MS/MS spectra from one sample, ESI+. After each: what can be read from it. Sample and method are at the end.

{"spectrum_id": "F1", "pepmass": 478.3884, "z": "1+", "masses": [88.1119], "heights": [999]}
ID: Ion formula probably C29H52NO4+. Likely class: Steroids and steroid derivatives. (p = 0.71). RT 26.6 min. Collision energy 30.

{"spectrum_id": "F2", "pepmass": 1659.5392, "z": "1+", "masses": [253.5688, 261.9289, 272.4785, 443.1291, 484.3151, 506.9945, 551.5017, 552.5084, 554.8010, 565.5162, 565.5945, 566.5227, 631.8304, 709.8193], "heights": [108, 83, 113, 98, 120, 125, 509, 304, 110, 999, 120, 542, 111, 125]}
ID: Ion formula probably C104H204NO12+. This ion alone may not settle the call. Much of the strong signal is not assigned to this ion. RT 26.5 min. Collision energy 30.

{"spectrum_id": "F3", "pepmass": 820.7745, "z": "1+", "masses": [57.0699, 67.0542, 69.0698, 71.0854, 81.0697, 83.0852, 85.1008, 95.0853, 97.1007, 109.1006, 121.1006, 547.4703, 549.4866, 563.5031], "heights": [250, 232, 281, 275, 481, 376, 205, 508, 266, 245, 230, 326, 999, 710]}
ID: Peaks explained: 563.5031 C36H67O4+, 549.4866 C35H65O4+, 95.0853 C7H11+, 81.0697 C6H9+. Ion formula probably C52H102NO5+. RT 26.6 min. Collision energy 30.

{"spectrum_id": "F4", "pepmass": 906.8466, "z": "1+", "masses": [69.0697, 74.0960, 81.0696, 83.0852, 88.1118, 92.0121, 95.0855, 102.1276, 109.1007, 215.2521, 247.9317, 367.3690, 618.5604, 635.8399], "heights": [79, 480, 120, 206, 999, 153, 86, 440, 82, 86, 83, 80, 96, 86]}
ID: Fragment formulas: 109.1007 C8H13+, 95.0855 C7H11+, 83.0852 C6H11+, 81.0696 C6H9+. Ion formula probably C57H112NO6+. (p = 0.83). RT 26.6 min. Collision energy 30.

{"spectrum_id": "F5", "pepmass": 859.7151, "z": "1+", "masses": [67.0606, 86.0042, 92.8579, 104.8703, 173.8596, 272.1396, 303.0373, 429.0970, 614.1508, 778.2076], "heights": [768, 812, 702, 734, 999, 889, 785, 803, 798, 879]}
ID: Composition C52H100KO6+; not identified further. This ion alone may not settle the call. Much of the strong signal is not assigned to this ion. RT 26.5 min. Collision energy 30.

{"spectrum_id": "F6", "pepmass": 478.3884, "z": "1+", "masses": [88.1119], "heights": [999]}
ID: Ion formula probably C29H52NO4+. A better scan would help confirm this. (p = 0.79). RT 26.5 min. Collision energy 30.

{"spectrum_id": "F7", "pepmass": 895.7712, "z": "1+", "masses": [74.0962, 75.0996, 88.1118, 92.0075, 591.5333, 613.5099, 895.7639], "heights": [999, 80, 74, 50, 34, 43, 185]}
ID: Ion formula probably C56H104NaO6+. A better scan would help confirm this. Much of the strong signal is not assigned to this ion. The spectrum may be mixed. RT 26.6 min. Collision energy 30.

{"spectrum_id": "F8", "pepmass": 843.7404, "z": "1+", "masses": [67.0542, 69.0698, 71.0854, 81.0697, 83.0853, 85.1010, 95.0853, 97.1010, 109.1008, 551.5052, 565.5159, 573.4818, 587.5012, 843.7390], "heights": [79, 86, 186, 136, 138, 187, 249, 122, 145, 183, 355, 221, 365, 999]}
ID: Assigned ions: 587.5012 C36H68NaO4+, 95.0853 C7H11+. Ion formula probably C52H100NaO6+. RT 26.5 min. Collision energy 30.

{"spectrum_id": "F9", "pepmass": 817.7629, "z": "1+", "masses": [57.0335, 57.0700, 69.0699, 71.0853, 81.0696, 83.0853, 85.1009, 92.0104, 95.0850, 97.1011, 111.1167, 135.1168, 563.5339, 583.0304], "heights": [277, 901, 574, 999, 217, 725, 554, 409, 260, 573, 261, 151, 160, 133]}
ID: Assigned ions: 97.1011 C7H13+, 85.1009 C6H13+, 83.0853 C6H11+, 71.0853 C5H11+, 69.0699 C5H9+, 57.0700 C4H9+. Ion formula probably C53H101O5+. RT 26.6 min. Collision energy 30.

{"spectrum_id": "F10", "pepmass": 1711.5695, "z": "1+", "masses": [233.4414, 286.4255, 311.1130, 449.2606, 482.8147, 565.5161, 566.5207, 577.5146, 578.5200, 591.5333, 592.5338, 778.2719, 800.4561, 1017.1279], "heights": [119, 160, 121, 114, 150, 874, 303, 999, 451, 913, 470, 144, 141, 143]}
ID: Ion formula probably C108H208NO12+. This ion alone may not settle the call. Much of the strong signal is not assigned to this ion. RT 26.4 min. Collision energy 30.

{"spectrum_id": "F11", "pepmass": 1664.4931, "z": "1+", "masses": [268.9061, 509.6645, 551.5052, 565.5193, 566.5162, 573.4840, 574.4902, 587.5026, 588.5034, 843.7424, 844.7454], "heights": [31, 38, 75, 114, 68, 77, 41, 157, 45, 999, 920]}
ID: Ion formula probably C104H200NaO12+. This ion alone may not settle the call. Much of the strong signal is not assigned to this ion. RT 26.5 min. Collision energy 30.

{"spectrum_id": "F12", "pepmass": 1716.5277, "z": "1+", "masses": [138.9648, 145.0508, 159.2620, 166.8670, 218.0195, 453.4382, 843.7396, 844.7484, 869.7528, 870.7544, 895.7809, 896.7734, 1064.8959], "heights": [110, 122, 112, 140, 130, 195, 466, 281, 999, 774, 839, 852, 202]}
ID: Ion formula probably C108H204NaO12+. This ion alone may not settle the call. Much of the strong signal is not assigned to this ion. RT 26.5 min. Collision energy 30.

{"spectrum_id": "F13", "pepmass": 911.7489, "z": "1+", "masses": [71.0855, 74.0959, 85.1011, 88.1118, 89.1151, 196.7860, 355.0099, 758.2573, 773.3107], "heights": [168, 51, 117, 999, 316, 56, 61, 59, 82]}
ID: Ion formula probably C56H104KO6+. This ion alone may not settle the call. Much of the strong signal is not assigned to this ion. The spectrum may be mixed. RT 26.6 min. Collision energy 30.

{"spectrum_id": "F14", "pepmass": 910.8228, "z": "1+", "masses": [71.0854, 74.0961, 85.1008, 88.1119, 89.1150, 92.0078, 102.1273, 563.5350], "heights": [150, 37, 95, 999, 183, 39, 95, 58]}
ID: By mass alone: 88.1119 C5H14N+, 85.1008 C6H13+, 71.0854 C5H11+. The spectrum may be mixed. RT 26.5 min. Collision energy 30.

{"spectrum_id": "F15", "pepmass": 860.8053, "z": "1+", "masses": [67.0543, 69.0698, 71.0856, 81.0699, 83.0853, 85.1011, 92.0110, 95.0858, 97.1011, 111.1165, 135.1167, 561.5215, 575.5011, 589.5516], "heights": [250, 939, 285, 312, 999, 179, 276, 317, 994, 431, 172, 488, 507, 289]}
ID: Peaks explained: 575.5011 C37H67O4+, 561.5215 C37H69O3+, 111.1165 C8H15+, 97.1011 C7H13+, 83.0853 C6H11+, 69.0698 C5H9+. C55H106NO5+; most likely C55H102O5 as [M+NH4]+. No structure assigned. Likely class: Glycerolipids. (p = 0.88). RT 26.5 min. Collision energy 30.

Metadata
Source: Mus musculus
Acquired on: Thermo Q Exactive Orbitrap
Run details: material: differentiated adipocytes (cultured cells); strain: 3T3-L1; treatment: branched-chain fatty acid mix (iso-FA 16:0, iso-FA 17:0, anteiso-FA 17:0); genotype: wild type; time: 96 h; dose: 100 uM
Project: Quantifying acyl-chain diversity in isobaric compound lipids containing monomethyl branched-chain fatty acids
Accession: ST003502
